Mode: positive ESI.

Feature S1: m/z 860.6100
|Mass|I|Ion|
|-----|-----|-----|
|184.075|3||
|250.254|10|C17H32N+|
|256.268|3||
|262.254|100|C18H32N+|
|263.258|21||
|264.269|9|C18H34N+|
|265.275|3||
|280.263|14|C18H34NO+|
|281.269|3||
|500.482|6|C34H62NO+|
|501.487|4|C31H65O4+|
|518.493|38|C34H64NO2+|
|519.500|14||
|842.595|4||
What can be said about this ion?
Tentatively the lipid Hex2Cer 34:2;O2 (C46H85NO13, [M+H]+). Confidence 0.76. tR 8.9 min.

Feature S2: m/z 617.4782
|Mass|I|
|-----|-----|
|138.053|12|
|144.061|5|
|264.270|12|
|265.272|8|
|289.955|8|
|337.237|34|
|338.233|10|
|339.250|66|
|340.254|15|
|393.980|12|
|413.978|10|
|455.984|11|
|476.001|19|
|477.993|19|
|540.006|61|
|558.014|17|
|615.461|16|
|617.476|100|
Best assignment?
Tentative composition C36H66NaO6+. This scan alone may not settle the call. tR 8.9 min.

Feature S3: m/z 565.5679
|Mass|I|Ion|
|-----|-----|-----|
|119.086|4||
|123.117|4||
|133.102|3||
|135.117|5|C10H15+|
|173.134|3||
|184.073|5||
|197.137|3||
|225.158|3||
|281.298|16||
|282.281|92|C18H36NO+|
|283.285|27||
|299.308|9|C18H39N2O+|
|309.326|15|C20H41N2+|
|310.207|3||
|310.311|100|C20H40NO+|
|311.312|24||
|327.338|15|C20H43N2O+|
|328.344|4||
Annotation?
Likely N-[2-(hexadecanoylamino)ethyl]octadecanamide, CCCCCCCCCCCCCCCCCC(=O)NCCNC(=O)CCCCCCCCCCCCCCC or a close isomer (C36H72N2O2, [M+H]+). Confidence 0.72. tR 9.3 min.
Candidates for C36H72N2O2 [M+H]+, with the chance of each: N-[2-(hexadecanoylamino)ethyl]octadecanamide, CCCCCCCCCCCCCCCCCC(=O)NCCNC(=O)CCCCCCCCCCCCCCC, p=0.72 | none of these, p=0.28

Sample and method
Source: Homo sapiens
MS platform: maXis
This injection: material: plasma
Title: S aureus infection biomarkers
Keywords: GNPS, Metabolomics, plasma, human
